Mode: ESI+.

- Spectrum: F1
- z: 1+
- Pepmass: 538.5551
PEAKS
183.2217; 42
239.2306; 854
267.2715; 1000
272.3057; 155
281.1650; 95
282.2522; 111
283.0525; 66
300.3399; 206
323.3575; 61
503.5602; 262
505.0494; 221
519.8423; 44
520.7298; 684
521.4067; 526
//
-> Composition C35H72NO2+; not identified further. This scan alone may not settle the call. Much of the strong signal is not assigned to this ion. It comes off at 62.1 min.

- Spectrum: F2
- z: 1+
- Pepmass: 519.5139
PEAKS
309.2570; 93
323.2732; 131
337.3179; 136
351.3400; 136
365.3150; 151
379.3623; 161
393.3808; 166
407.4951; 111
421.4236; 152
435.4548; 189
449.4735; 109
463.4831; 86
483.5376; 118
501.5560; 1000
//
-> Tentative composition C35H67O2+. This scan alone may not settle the call. Much of the strong signal is not assigned to this ion. It comes off at 61.5 min.

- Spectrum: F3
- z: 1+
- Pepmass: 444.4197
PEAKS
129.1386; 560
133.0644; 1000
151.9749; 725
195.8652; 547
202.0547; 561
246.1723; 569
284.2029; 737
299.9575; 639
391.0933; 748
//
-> Tentative composition C30H54NO+. It comes off at 61.9 min.

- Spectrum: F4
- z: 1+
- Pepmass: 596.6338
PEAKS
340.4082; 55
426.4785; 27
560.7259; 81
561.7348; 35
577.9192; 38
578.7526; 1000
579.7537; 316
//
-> Tentative composition C39H82NO2+. It comes off at 61.6 min.

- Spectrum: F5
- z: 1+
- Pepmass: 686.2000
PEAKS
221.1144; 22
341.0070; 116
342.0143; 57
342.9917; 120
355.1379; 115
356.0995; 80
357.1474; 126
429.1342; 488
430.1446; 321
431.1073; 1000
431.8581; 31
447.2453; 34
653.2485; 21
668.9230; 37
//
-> Likely siloxane background ion. This scan alone may not settle the call. (p = 0.93). It comes off at 62.1 min.

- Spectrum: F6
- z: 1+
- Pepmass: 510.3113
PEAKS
132.0806; 102 C9H10N+
136.0390; 23 C7H6NO2+
248.1641; 184 C15H22NO2+
398.1855; 33 C25H24N3O2+ loss of C8H16
492.5140; 5
510.3110; 1000 C33H40N3O2+ precursor
//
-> [M+H]+ of C33H39N3O2, probably Cyasorb, CCCCCCCCOc1ccc(-c2nc(-c3ccc(C)cc3C)nc(-c3ccc(C)cc3C)n2)c(O)c1. Likely class: Phenol ethers. (p = 0.82). It comes off at 62.3 min.
Possible structures for C33H39N3O2 [M+H]+ (probability): Cyasorb, CCCCCCCCOc1ccc(-c2nc(-c3ccc(C)cc3C)nc(-c3ccc(C)cc3C)n2)c(O)c1 0.82; CCCCC(CC)COc1ccc(-c2nc(-c3ccc(C)cc3C)nc(-c3ccc(C)cc3C)n2)c(O)c1 0.03; not listed 0.15

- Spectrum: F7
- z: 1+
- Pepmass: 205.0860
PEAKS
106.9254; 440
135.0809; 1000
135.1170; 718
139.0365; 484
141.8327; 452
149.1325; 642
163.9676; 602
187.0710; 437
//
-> Tentative composition C12H13O3+. It comes off at 62.0 min.

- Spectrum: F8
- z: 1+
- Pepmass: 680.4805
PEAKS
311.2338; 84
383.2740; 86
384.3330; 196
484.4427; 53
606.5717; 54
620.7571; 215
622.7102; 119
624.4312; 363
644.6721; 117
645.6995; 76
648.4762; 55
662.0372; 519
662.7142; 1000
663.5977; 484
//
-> Tentative composition C42H67NO4P+. Another ion of the same compound would help confirm this. It comes off at 61.8 min.

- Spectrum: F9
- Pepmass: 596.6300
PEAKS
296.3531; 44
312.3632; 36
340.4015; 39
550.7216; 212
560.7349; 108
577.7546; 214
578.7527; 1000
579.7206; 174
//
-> Likely inorganic or metal-containing ion. (p = 0.80). It comes off at 62.7 min.

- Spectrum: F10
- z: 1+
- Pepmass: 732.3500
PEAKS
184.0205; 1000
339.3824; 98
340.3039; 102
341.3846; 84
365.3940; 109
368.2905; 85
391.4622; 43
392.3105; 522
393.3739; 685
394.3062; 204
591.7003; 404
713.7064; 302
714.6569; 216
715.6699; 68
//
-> Ranked ion formulas (unconfirmed): C41H54N3O5S2+ (score 0.19, explains 53%). It comes off at 62.9 min.

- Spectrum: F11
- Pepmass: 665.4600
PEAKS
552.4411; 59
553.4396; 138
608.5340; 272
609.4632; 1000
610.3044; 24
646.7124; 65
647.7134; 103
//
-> Tentative composition C42H64O4P+. The selected precursor is its M+2 isotope peak. It comes off at 61.9 min.

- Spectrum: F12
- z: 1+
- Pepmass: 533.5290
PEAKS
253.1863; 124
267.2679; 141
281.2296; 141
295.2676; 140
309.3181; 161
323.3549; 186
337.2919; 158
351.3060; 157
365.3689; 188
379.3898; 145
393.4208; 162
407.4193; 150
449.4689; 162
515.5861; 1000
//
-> Tentative composition C36H69O2+. Much of the strong signal is not assigned to this ion. It comes off at 62.3 min.

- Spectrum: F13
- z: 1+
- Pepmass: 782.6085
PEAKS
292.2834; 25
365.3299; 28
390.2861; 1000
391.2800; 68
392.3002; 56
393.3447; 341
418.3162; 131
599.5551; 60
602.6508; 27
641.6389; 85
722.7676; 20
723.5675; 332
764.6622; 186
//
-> Composition C45H85NO7P+; not identified further. This scan alone may not settle the call. It comes off at 62.3 min.

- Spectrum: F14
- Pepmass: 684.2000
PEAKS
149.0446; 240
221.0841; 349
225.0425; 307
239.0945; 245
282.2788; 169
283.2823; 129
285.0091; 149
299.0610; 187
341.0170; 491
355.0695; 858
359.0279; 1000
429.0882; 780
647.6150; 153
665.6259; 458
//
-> Likely siloxane background ion. (p = 0.95). It comes off at 62.6 min.

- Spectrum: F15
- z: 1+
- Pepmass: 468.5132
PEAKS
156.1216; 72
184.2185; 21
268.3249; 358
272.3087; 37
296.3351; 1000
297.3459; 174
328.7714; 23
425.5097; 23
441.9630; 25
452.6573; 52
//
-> Tentative composition C31H66NO+. Much of the strong signal is not assigned to this ion. It comes off at 62.8 min.

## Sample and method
Sample origin: Homo sapiens
Instrument: LTQ Orbitrap Velos
Study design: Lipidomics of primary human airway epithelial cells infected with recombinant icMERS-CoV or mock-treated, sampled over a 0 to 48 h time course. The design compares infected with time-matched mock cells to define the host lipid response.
Extract: MPLEx chloroform/methanol, lipid phase
Material: primary human airway epithelial cells
Time: 48 h
Treatment: mock infection
Method: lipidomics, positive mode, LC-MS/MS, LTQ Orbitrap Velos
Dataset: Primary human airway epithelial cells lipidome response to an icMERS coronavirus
